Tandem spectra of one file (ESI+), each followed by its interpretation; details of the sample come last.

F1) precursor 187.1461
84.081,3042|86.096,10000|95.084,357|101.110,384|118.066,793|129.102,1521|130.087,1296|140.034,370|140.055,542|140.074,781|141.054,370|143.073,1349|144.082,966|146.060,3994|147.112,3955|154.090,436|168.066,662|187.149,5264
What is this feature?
No confident formula. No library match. Retention 1.7 min.

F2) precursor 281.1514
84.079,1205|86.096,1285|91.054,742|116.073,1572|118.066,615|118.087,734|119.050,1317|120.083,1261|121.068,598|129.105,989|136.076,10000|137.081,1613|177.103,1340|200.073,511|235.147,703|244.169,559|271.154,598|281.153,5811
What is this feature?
Tentatively Tyrosyl-Valine, CC(C)C(NC(=O)C(N)Cc1ccc(O)cc1)C(=O)O or a related isomer (C14H20N2O4, [M+H]+). Likely class: Carboxylic acids and derivatives. Retention 1.8 min.
Candidates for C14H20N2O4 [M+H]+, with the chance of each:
- Tyrosyl-Valine, CC(C)C(NC(=O)C(N)Cc1ccc(O)cc1)C(=O)O (0.67)
- something else (0.33)
Peak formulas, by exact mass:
- 86.096 C5H12N+ (loss of C9H9NO4)
- 91.054 C7H7+ (loss of C7H14N2O4)
- 118.066 C8H8N+ (loss of C6H13NO4)
- 118.087 C5H12NO2+ (loss of C9H9NO2)
- 119.050 C8H7O+ (loss of C6H14N2O3)
- 120.083 C8H10N+ (loss of C6H11NO4)
- 136.076 C8H10NO+ (loss of C6H11NO3)
- 177.103 C10H13N2O+ (loss of C4H8O3)
- 200.073 C12H10NO2+ (loss of C2H11NO2)
- 235.147 C13H19N2O2+ (loss of CH2O2)
- 281.153 C14H21N2O4+ precursor

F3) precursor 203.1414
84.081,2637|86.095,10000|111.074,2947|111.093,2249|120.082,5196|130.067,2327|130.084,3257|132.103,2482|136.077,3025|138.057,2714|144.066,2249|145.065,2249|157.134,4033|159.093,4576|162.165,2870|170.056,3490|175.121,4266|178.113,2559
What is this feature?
Low-mass fragments fit 111.093 C6H11N2+. No confident formula. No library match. Retention 1.7 min.

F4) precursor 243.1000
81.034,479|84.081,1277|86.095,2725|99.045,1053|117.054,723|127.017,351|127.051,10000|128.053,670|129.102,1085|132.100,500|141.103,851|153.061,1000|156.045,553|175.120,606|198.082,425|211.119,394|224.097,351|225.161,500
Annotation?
[M+H]+ of C10H14N2O5; best candidate, uncertain: Thymidine, Cc1cn(C2CC(O)C(CO)O2)c(=O)[nH]c1=O. Likely class: Pyrimidine nucleosides. Retention 1.7 min.
Candidates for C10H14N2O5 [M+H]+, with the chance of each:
- Thymidine, Cc1cn(C2CC(O)C(CO)O2)c(=O)[nH]c1=O (0.69)
- something else (0.31)
Peak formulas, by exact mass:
- 81.034 C5H5O+ (loss of C5H10N2O4)
- 84.081 C5H10N+ (loss of C5H5NO5)
- 99.045 C5H7O2+ (loss of C5H8N2O3)
- 117.054 C5H9O3+ (loss of C5H6N2O2)
- 127.051 C5H7N2O2+ (loss of C5H8O3)
- 129.102 C6H13N2O+ (loss of C4H2O4)
- 141.103 C7H13N2O+ (loss of C3H2O4)

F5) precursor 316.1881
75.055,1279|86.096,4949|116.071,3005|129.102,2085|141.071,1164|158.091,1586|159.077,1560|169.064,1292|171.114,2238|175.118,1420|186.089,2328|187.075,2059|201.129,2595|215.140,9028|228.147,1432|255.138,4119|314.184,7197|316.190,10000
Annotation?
Ion formula probably C14H26N3O5+. This scan alone may not settle the call. Retention 1.7 min.
Candidates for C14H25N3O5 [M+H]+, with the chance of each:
- Ser-Leu-Pro, CC(C)CC(NC(=O)C(N)CO)C(=O)N1CCCC1C(=O)O (0.04)
- Ser-Ile-Pro, CCC(C)C(NC(=O)C(N)CO)C(=O)N1CCCC1C(=O)O (0.04)
- Leu-Ser-Pro, CC(C)CC(N)C(=O)NC(CO)C(=O)N1CCCC1C(=O)O (0.03)
- something else (0.89)
Peak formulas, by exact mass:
- 75.055 C2H7N2O+
- 86.096 C5H12N+
- 116.071 C5H10NO2+
- 141.071 C11H9+ (loss of C3H17N3O5)
- 159.077 C6H11N2O3+ (loss of C8H15NO2)
- 171.114 C8H15N2O2+ (loss of C6H11NO3)
- 186.089 C7H12N3O3+ (loss of C7H14O2)
- 187.075 C12H11O2+ (loss of C2H15N3O3)
- 215.140 C10H19N2O3+ (loss of C4H7NO2)
- 255.138 C12H19N2O4+ (loss of C2H7NO)

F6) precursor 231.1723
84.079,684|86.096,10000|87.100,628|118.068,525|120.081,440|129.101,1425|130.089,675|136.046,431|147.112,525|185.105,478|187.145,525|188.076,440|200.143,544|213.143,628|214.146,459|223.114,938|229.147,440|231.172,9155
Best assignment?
C11H23N2O3+; most likely C11H22N2O3 as [M+H]+. No structure assigned. Likely class: Carboxylic acids and derivatives. Retention 1.7 min.
Peak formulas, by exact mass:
- 86.096 C5H12N+ (loss of C6H11NO3)
- 120.081 C8H10N+ (loss of C3H13NO3)
- 187.145 C9H19N2O2+ (loss of C2H4O)
- 214.146 C11H20NO3+ (loss of NH3)
- 231.172 C11H23N2O3+ precursor

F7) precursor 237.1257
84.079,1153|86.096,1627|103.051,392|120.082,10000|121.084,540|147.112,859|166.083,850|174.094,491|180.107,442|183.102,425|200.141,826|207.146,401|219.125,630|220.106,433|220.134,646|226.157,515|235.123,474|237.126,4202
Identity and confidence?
C12H17N2O3+; most likely C12H16N2O3 as [M+H]+. No structure assigned. This scan alone may not settle the call. Retention 1.7 min.
Candidates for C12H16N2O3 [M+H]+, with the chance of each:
- beta-Ala-Phe, NCCC(=O)NC(Cc1ccccc1)C(=O)O (0.19)
- Ala-phe, CC(N)C(=O)NC(Cc1ccccc1)C(=O)O (0.14)
- 2-(ethylcarbamoylamino)-3-phenylpropanoic acid, CCNC(=O)NC(Cc1ccccc1)C(=O)O (0.03)
- something else (0.64)
Peak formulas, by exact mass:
- 86.096 C5H12N+ (loss of C7H5NO3)
- 120.082 C8H10N+ (loss of C4H7NO3)
- 174.094 C11H12NO+ (loss of CH5NO2)
- 183.102 C10H15O3+ (loss of C2H2N2)
- 237.126 C12H17N2O3+ precursor

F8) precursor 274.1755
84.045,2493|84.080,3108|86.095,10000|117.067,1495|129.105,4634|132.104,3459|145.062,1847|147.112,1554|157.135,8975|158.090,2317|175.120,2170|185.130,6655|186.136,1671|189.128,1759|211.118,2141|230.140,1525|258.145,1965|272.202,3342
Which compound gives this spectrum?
Ion formula probably C12H24N3O4+. This scan alone may not settle the call. Retention 1.7 min.

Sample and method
Source: Mus musculus
Mass spectrometer: maXis
Antibiotics: none
Time: 11 months
Material: feces
Treatment: high-fat diet
Strain: C57Bl/6
Health: obese, CD8KO
Extract: ethanol-water (9:1)
Genotype: Cd8a knockout
Method: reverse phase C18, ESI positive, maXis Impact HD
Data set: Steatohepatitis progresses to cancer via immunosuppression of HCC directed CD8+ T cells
